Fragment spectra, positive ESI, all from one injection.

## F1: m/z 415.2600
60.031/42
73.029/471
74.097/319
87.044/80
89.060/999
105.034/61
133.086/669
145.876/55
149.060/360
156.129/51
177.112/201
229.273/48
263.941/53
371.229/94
Fragments with one fitting formula: 89.060 C4H9O2+, 74.097 C4H12N+, 73.029 C3H5O2+. Often a marker: 89.060 (polyethylene glycol unit); isomers are possible. Elutes at 8.2 min.

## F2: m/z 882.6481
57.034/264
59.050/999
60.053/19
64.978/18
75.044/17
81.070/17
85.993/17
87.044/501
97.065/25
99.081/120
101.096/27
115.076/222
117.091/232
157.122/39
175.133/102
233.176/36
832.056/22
Fragments with one fitting formula: 87.044 C4H7O2+, 59.050 C3H7O+, 57.034 C3H5O+. Elutes at 6.5 min.

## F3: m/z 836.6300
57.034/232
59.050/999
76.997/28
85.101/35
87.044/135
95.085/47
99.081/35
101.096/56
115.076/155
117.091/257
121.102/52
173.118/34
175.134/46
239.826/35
Fragments with one fitting formula: 87.044 C4H7O2+, 59.050 C3H7O+, 57.034 C3H5O+. Elutes at 6.0 min.

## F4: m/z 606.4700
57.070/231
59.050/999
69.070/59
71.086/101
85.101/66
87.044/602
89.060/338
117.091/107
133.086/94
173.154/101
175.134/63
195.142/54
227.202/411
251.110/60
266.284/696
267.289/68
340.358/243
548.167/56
Fragments with one fitting formula: 89.060 C4H9O2+, 87.044 C4H7O2+, 59.050 C3H7O+. Often a marker: 89.060 (polyethylene glycol unit); isomers are possible. Ranked ion formulas (unconfirmed): C36H64NO6+ (86% of fragment height). Elutes at 6.0 min.

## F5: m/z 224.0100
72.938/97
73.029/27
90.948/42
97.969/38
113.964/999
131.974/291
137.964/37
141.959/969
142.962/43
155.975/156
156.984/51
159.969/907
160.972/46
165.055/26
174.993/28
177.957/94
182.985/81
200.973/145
Likely inorganic or metal-containing ion. (p = 0.80). Elutes at 7.8 min.

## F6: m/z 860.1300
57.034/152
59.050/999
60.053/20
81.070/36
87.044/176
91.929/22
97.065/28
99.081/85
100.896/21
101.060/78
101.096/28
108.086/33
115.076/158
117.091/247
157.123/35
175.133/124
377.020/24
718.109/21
Fragments with one fitting formula: 87.044 C4H7O2+, 59.050 C3H7O+, 57.034 C3H5O+. Elutes at 6.5 min.

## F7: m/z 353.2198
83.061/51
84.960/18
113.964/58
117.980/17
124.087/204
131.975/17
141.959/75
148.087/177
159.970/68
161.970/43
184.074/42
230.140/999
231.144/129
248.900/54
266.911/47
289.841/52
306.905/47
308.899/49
Reads as magnesium adduct ion (MgC13H35N3O4S+). (p = 0.71). Elutes at 7.7 min.

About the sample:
Organism: Homo sapiens
Acquired on: Q Exactive
Material: feces
Time: day 3
Extract: ethanol-water (9:1)
Method: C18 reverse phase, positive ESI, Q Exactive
Keywords: SEED, untargeted metabolomics, fecal
